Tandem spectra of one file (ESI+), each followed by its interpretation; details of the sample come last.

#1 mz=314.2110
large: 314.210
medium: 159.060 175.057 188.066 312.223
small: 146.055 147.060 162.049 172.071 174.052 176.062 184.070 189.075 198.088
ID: Tentative composition C20H28NO2+. This scan alone may not settle the call. Some main peaks are unassigned, so the spectrum may be mixed. tR 5.0 min.

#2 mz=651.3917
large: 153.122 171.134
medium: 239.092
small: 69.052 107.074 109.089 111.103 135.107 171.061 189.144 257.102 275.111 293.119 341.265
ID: Tentative composition C32H59O13+. This scan alone may not settle the call. Some main peaks are unassigned, so the spectrum may be mixed. tR 5.0 min.

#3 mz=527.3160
large: 211.127 381.261 [C20H38NaO5+] 527.319 [C26H48NaO9+ (precursor)]
medium: 357.186 [C16H30NaO7+]
small: 169.043 229.126 242.158 250.178 256.132 276.061 286.171 287.187 [C15H27O5+] 382.257 525.329
ID: [M+Na]+ of C26H48O9; a weak lead is Rha-C10-C10, CCCCCCCC(CC(=O)O)OC(=O)CC(CCCCCCC)OC1OC(C)C(O)C(O)C1O or something close to it. Confidence 0.60. tR 5.0 min.
Candidates for C26H48O9 [M+Na]+, with the chance of each: Rha-C10-C10, CCCCCCCC(CC(=O)O)OC(=O)CC(CCCCCCC)OC1OC(C)C(O)C(O)C1O, p=60%; not listed, p=40%

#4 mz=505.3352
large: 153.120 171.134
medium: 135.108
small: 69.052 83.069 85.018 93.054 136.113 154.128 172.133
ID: Tentative composition C26H49O9+. This scan alone may not settle the call. Some main peaks are unassigned, so the spectrum may be mixed. tR 5.0 min.

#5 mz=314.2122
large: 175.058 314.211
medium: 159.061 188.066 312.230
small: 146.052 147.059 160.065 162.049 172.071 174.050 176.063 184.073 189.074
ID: Tentative composition C20H28NO2+. Some main peaks are unassigned, so the spectrum may be mixed. tR 5.0 min.

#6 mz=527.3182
large: 211.126 381.260 [C20H38NaO5+] 527.318 [C26H48NaO9+ (precursor)]
medium: 357.188
small: 169.043 187.047 [C4H11O8+] 188.059 201.002 215.133 242.157 312.274 382.261 423.279 [C24H39O6+] 504.158
ID: The ion is C26H48NaO9+. Confidence 1.00. tR 5.0 min.

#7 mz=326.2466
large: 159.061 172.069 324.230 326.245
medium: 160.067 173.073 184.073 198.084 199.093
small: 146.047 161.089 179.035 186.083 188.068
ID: Tentative composition C22H32NO+. This scan alone may not settle the call. Some main peaks are unassigned, so the spectrum may be mixed. tR 5.0 min.

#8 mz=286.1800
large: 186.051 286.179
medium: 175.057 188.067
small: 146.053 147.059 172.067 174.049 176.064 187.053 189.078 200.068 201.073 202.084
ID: Reads as calcium adduct ion (CaC15H29NNa+). Confidence 0.79. tR 5.0 min.

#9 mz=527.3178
large: 211.126 357.188 381.260 [C20H38NaO5+] 527.319 [C26H48NaO9+ (precursor)]
small: 149.015 169.041 212.139 222.107 325.133 358.192 360.225 382.265 423.267 [C22H40NaO6+] 439.229 [C21H36NaO8+]
ID: Likely Rha-C10-C10, CCCCCCCC(CC(=O)O)OC(=O)CC(CCCCCCC)OC1OC(C)C(O)C(O)C1O or a close isomer (C26H48O9, [M+Na]+). Confidence 0.77. tR 5.1 min.
Candidates for C26H48O9 [M+Na]+, with the chance of each: Rha-C10-C10, CCCCCCCC(CC(=O)O)OC(=O)CC(CCCCCCC)OC1OC(C)C(O)C(O)C1O, p=77%; not listed, p=23%

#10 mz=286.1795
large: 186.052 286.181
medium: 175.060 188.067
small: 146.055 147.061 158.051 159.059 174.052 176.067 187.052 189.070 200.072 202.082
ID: Reads as calcium adduct ion (CaC15H29NNa+). Confidence 0.79. tR 5.1 min.

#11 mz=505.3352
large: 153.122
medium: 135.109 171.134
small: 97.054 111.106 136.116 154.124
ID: Tentative composition C26H49O9+. This scan alone may not settle the call. Some main peaks are unassigned, so the spectrum may be mixed. tR 5.1 min.

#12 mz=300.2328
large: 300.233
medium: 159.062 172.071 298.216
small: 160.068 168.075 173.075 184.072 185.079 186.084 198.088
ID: Tentative composition C20H30NO+. This scan alone may not settle the call. tR 5.1 min.

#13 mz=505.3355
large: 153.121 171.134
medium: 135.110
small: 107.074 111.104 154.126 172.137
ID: Tentative composition C26H49O9+. This scan alone may not settle the call. Some main peaks are unassigned, so the spectrum may be mixed. tR 5.1 min.

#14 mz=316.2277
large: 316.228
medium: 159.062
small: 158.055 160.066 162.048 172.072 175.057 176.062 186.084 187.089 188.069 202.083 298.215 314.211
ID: Tentative composition C20H30NO2+. This scan alone may not settle the call. tR 5.2 min.

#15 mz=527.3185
large: 381.259 [C20H38NaO5+] 527.318 [C26H48NaO9+ (precursor)]
medium: 211.127 357.185 [C16H30NaO7+] 382.262
small: 46.969 169.042 187.050 212.134 227.093 [C11H15O5+] 242.171 305.129 358.192 509.304 [C26H46NaO8+]
ID: Likely Rha-C10-C10, CCCCCCCC(CC(=O)O)OC(=O)CC(CCCCCCC)OC1OC(C)C(O)C(O)C1O or a close isomer (C26H48O9, [M+Na]+). Class: Fatty Acyls. Confidence 0.77. tR 5.2 min.
Candidates for C26H48O9 [M+Na]+, with the chance of each: Rha-C10-C10, CCCCCCCC(CC(=O)O)OC(=O)CC(CCCCCCC)OC1OC(C)C(O)C(O)C1O, p=77%; not listed, p=23%

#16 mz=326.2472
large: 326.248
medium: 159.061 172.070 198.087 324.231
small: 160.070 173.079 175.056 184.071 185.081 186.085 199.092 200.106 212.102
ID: Tentative composition C22H32NO+. This scan alone may not settle the call. tR 5.2 min.

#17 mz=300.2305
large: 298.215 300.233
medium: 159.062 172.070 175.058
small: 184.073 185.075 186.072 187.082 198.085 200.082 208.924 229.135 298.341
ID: Tentative composition C20H30NO+. This scan alone may not settle the call. tR 5.2 min.

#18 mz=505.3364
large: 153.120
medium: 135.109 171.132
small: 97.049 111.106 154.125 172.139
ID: Tentative composition C26H49O9+. This scan alone may not settle the call. Some main peaks are unassigned, so the spectrum may be mixed. tR 5.2 min.

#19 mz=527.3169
large: 381.261 [C20H38NaO5+] 527.317
medium: 211.127 357.186 [C16H30NaO7+]
small: 169.041 187.058 212.133 245.095 358.189 359.198 382.265 434.673
ID: Likely Rha-C10-C10, CCCCCCCC(CC(=O)O)OC(=O)CC(CCCCCCC)OC1OC(C)C(O)C(O)C1O or a close isomer (C26H48O9, [M+Na]+). Confidence 0.77. tR 5.2 min.
Candidates for C26H48O9 [M+Na]+, with the chance of each: Rha-C10-C10, CCCCCCCC(CC(=O)O)OC(=O)CC(CCCCCCC)OC1OC(C)C(O)C(O)C1O, p=77%; not listed, p=23%

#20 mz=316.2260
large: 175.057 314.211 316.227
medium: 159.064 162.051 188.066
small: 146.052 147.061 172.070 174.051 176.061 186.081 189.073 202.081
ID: Tentative composition C20H30NO2+. This scan alone may not settle the call. Some main peaks are unassigned, so the spectrum may be mixed. tR 5.2 min.

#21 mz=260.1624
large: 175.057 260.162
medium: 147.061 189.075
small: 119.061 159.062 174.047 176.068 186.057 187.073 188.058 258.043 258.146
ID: The ion is C16H22NO2+. Some main peaks are unassigned, so the spectrum may be mixed. tR 5.2 min.

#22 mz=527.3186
large: 211.126 357.190 381.260 [C20H38NaO5+] 527.320 [C26H48NaO9+ (precursor)]
medium: 358.192
small: 98.961 184.069 187.055 212.132 269.095 368.254 382.267 411.203 [C19H32NaO8+] 424.217
ID: Likely Rha-C10-C10, CCCCCCCC(CC(=O)O)OC(=O)CC(CCCCCCC)OC1OC(C)C(O)C(O)C1O or a close isomer (C26H48O9, [M+Na]+). Confidence 0.78. tR 5.2 min.
Candidates for C26H48O9 [M+Na]+, with the chance of each: Rha-C10-C10, CCCCCCCC(CC(=O)O)OC(=O)CC(CCCCCCC)OC1OC(C)C(O)C(O)C1O, p=78%; not listed, p=22%

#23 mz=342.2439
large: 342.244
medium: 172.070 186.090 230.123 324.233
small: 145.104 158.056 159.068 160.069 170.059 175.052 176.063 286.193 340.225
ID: Tentative composition C22H32NO2+. tR 5.2 min.

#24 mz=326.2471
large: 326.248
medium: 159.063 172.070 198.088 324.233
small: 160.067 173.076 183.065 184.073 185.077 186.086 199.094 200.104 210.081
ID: Tentative composition C22H32NO+. This scan alone may not settle the call. tR 5.3 min.

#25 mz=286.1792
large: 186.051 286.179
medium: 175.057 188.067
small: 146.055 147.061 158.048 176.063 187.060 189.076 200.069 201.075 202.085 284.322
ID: Tentative composition C18H24NO2+. This scan alone may not settle the call. Some main peaks are unassigned, so the spectrum may be mixed. tR 5.3 min.

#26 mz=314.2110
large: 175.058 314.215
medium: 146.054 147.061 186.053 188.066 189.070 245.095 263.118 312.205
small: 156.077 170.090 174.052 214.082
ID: Tentative composition C20H28NO2+. Some main peaks are unassigned, so the spectrum may be mixed. tR 5.3 min.

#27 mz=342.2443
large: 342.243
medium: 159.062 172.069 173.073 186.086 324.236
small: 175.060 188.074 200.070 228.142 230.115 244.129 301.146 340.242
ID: Tentative composition C22H32NO2+. This scan alone may not settle the call. Some main peaks are unassigned, so the spectrum may be mixed. tR 5.3 min.

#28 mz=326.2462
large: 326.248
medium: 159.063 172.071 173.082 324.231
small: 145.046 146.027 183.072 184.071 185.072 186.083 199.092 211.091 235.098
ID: Tentative composition C22H32NO+. This scan alone may not settle the call. tR 5.3 min.

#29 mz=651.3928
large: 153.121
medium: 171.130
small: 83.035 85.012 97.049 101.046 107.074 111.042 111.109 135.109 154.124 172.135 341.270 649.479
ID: Tentative composition C32H59O13+. This scan alone may not settle the call. Some main peaks are unassigned, so the spectrum may be mixed. tR 5.3 min.

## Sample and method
Organism: Pseudomonas aeruginosa
MS platform: microTOF LC
Genotype: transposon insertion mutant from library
Strain: PA14
Extract: ethyl acetate/methanol
Project: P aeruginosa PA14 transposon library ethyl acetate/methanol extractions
